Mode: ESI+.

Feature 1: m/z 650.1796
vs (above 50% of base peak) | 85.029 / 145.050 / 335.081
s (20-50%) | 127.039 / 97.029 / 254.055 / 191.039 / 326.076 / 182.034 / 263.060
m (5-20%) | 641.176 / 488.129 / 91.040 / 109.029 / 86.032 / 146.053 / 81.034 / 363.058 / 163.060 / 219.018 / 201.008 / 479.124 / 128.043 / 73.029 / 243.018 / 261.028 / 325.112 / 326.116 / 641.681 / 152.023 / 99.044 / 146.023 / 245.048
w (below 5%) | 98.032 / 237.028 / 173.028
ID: Losses from the precursor: C6H10O5 to 488.129, C12H20O10 to 326.076. Low-mass fragments fit 127.039 C6H7O3+, 109.029 C6H5O2+, 99.044 C5H7O2+, 97.029 C5H5O2+, 91.040 C3H7O3+, 85.029 C4H5O2+, 81.034 C5H5O+, 73.029 C3H5O2+. Formula: undetermined. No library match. Elutes at 5.3 min.

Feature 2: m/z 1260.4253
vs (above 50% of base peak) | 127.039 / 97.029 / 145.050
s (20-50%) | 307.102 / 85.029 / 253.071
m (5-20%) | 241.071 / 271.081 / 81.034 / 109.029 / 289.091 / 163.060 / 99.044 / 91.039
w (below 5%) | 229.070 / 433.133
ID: Low-mass fragments fit 127.039 C6H7O3+, 109.029 C6H5O2+, 99.044 C5H7O2+, 97.029 C5H5O2+, 91.039 C3H7O3+, 85.029 C4H5O2+, 81.034 C5H5O+. Formula: undetermined. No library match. Elutes at 5.4 min.

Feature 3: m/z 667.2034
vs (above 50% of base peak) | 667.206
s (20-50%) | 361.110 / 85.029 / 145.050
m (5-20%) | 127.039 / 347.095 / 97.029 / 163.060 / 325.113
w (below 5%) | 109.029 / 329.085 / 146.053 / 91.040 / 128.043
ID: Low-mass fragments fit 127.039 C6H7O3+, 109.029 C6H5O2+, 97.029 C5H5O2+, 91.040 C3H7O3+, 85.029 C4H5O2+. Formula: undetermined. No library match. Elutes at 5.0 min.

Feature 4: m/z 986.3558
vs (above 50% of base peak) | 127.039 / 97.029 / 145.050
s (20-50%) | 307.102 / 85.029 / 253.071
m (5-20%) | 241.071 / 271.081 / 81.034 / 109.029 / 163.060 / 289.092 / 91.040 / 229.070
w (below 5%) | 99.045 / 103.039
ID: Low-mass fragments fit 127.039 C6H7O3+, 109.029 C6H5O2+, 97.029 C5H5O2+, 91.040 C3H7O3+, 85.029 C4H5O2+, 81.034 C5H5O+. Formula: undetermined. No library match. Elutes at 5.5 min.

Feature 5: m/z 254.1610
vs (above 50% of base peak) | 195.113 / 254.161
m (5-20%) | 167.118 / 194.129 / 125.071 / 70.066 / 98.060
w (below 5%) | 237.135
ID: Tentatively Verpacamide A, NC(N)=NCCCC1NC(=O)C2CCCN2C1=O or a related isomer (C11H19N5O2, [M+H]+). Class: Carboxylic acids and derivatives. (p = 0.60). Elutes at 5.4 min.
Possible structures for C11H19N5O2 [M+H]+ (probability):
Verpacamide A, NC(N)=NCCCC1NC(=O)C2CCCN2C1=O: 0.60
none of these: 0.40
Assigned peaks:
m/z 70.066 C4H8N+ (loss of C7H12N4O2)
m/z 98.060 C5H8NO+ (loss of C6H12N4O)
m/z 125.071 C6H9N2O+ (loss of C5H11N3O)
m/z 167.118 C9H15N2O+ (loss of C2H5N3O)
m/z 194.129 C10H16N3O+ (loss of CH4N2O)
m/z 195.113 C10H15N2O2+ (loss of CH5N3)
m/z 237.135 C11H17N4O2+ (loss of NH3)
m/z 254.161 C11H20N5O2+ (precursor)

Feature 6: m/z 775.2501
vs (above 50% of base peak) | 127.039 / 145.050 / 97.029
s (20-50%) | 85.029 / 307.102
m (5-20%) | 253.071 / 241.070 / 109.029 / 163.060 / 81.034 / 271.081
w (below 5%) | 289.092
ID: Best ion formula, uncertain: C30H47O23+. (p = 0.64). Elutes at 5.5 min.
Possible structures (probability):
OCC1OC(OC2C3COC2C(O)C(OC2C(O)C(CO)OC(OC4C5COC4C(O)C(O)O5)C2O)O3)C(O)C(OC2OC3COC(C3O)C2O)C1O as [M+H]+: 0.18
OCC1OC(OC2C3COC2C(O)C(OC2C(O)C(CO)OC(OC4C5COC4C(O)C(OC4C(O)C(O)OC(CO)C4O)O5)C2O)O3)C(O)C(O)C1O as [M+H-H2O]+: 0.05
none of these: 0.77
Assigned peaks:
m/z 81.034 C5H5O+
m/z 85.029 C4H5O2+
m/z 97.029 C5H5O2+
m/z 109.029 C6H5O2+
m/z 127.039 C6H7O3+
m/z 145.050 C6H9O4+
m/z 163.060 C6H11O5+
m/z 241.070 C11H13O6+
m/z 253.071 C12H13O6+
m/z 289.092 C12H17O8+
m/z 307.102 C12H19O9+

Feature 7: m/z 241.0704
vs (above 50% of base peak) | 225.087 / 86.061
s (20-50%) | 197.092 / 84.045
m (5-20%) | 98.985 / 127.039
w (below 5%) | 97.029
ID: The ion is C11H13O6+. A better scan would help confirm this. Some main peaks are unassigned, so the spectrum may be mixed. Elutes at 5.3 min.

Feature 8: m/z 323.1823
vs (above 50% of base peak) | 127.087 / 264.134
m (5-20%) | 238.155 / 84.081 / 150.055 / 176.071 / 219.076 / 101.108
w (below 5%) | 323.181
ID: Best ion formula, uncertain: C14H23N6O3+. (p = 0.58). Elutes at 5.3 min.
Assigned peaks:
m/z 84.081 C5H10N+
m/z 101.108 C5H13N2+
m/z 127.087 C6H11N2O+ (loss of C8H12N4O2)
m/z 150.055 C8H8NO2+ (loss of C6H15N5O)
m/z 176.071 C10H10NO2+ (loss of C4H13N5O)
m/z 219.076 C11H11N2O3+ (loss of C3H12N4)
m/z 238.155 C10H18N6O+•
m/z 264.134 C13H18N3O3+ (loss of CH5N3)
m/z 323.181 C14H23N6O3+ (precursor)

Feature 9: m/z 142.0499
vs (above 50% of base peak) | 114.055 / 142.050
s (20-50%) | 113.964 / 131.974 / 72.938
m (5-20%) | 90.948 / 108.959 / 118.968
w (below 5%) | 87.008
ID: Best ion formula, uncertain: C6H8NO3+. (p = 0.66). Elutes at 5.2 min.
Assigned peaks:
m/z 87.008 C3H3O3+ (loss of C3H5N)
m/z 114.055 C5H8NO2+ (loss of CO)
m/z 142.050 C6H8NO3+ (precursor)

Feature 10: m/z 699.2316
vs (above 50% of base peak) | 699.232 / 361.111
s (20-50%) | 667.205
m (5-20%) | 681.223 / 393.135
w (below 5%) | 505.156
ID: Best ion formula, uncertain: C26H44NaO20+. (p = 0.80). Elutes at 5.2 min.
Assigned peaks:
m/z 361.111 C13H22NaO10+
m/z 681.223 C26H42NaO19+ (loss of H2O)
m/z 699.232 C26H44NaO20+ (precursor)

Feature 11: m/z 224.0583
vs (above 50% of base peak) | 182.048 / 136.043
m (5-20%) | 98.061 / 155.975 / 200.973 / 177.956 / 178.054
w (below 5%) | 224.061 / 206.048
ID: Tentatively N-acetyl-methionine sulfone, CC(=O)NC(CCS(C)(=O)=O)C(=O)O or a related isomer (C7H13NO5S, [M+H]+). Class: Carboxylic acids and derivatives. (p = 0.51). Elutes at 5.2 min.
Possible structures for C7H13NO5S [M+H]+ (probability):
N-acetyl-methionine sulfone, CC(=O)NC(CCS(C)(=O)=O)C(=O)O: 0.40
none of these: 0.60
Assigned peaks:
m/z 98.061 C5H8NO+ (loss of C2H6O4S)
m/z 136.043 C4H10NO2S+ (loss of C3H4O3)
m/z 178.054 C6H12NO3S+ (loss of CH2O2)
m/z 182.048 C5H12NO4S+ (loss of C2H2O)
m/z 224.061 C7H14NO5S+ (precursor)

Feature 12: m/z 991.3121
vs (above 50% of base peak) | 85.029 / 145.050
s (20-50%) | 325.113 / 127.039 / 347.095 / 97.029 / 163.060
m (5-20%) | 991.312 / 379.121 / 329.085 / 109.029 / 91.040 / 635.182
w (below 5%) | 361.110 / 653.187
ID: Low-mass fragments fit 127.039 C6H7O3+, 109.029 C6H5O2+, 97.029 C5H5O2+, 91.040 C3H7O3+, 85.029 C4H5O2+. Formula: undetermined. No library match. Elutes at 5.1 min.

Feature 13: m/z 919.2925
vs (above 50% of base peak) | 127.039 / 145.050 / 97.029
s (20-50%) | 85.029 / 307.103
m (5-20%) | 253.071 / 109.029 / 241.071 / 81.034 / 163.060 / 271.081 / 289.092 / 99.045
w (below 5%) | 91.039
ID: Best ion formula, uncertain: C36H55O27+. (p = 0.65). Elutes at 5.3 min.
Assigned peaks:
m/z 81.034 C5H5O+
m/z 85.029 C4H5O2+
m/z 91.039 C3H7O3+
m/z 97.029 C5H5O2+
m/z 99.045 C5H7O2+
m/z 109.029 C6H5O2+
m/z 127.039 C6H7O3+
m/z 145.050 C6H9O4+
m/z 163.060 C6H11O5+
m/z 241.071 C11H13O6+
m/z 253.071 C12H13O6+
m/z 289.092 C12H17O8+
m/z 307.103 C12H19O9+

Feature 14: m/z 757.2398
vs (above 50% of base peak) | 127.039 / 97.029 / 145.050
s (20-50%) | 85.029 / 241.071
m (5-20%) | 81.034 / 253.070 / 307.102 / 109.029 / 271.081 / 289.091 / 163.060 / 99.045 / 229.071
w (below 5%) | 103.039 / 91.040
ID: Best ion formula, uncertain: C30H45O22+. (p = 0.75). Elutes at 5.4 min.
Possible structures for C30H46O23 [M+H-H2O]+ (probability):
OCC1OC(OC2C3COC2C(O)C(OC2C(O)C(CO)OC(OC4C5COC4C(O)C(O)O5)C2O)O3)C(O)C(OC2OC3COC(C3O)C2O)C1O: 0.11
none of these: 0.89
Assigned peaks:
m/z 81.034 C5H5O+
m/z 85.029 C4H5O2+
m/z 91.040 C3H7O3+
m/z 97.029 C5H5O2+
m/z 99.045 C5H7O2+
m/z 103.039 C4H7O3+
m/z 109.029 C6H5O2+
m/z 127.039 C6H7O3+
m/z 145.050 C6H9O4+
m/z 163.060 C6H11O5+
m/z 229.071 C10H13O6+
m/z 241.071 C11H13O6+

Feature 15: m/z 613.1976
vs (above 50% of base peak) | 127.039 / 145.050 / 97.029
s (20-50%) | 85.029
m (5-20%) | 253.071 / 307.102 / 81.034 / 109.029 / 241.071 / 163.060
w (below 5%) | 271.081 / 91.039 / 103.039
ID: Best ion formula, uncertain: C24H37O18+. (p = 0.83). Elutes at 5.4 min.
Assigned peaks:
m/z 81.034 C5H5O+
m/z 85.029 C4H5O2+
m/z 91.039 C3H7O3+
m/z 97.029 C5H5O2+
m/z 103.039 C4H7O3+
m/z 109.029 C6H5O2+
m/z 127.039 C6H7O3+
m/z 145.050 C6H9O4+
m/z 163.060 C6H11O5+
m/z 241.071 C11H13O6+
m/z 253.071 C12H13O6+

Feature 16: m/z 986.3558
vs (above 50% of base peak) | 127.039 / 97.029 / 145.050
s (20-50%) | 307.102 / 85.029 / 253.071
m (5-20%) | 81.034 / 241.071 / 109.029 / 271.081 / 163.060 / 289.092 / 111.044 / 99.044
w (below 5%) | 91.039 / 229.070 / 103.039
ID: Low-mass fragments fit 127.039 C6H7O3+, 111.044 C6H7O2+, 109.029 C6H5O2+, 99.044 C5H7O2+, 97.029 C5H5O2+, 85.029 C4H5O2+, 81.034 C5H5O+. Formula: undetermined. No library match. Elutes at 5.1 min.

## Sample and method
Species named by the depositors: Streptomyces
MS platform: Q Exactive
Dataset: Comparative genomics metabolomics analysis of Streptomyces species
Keywords: Clavulanic acid, Streptomyces, Microbial metabolomics
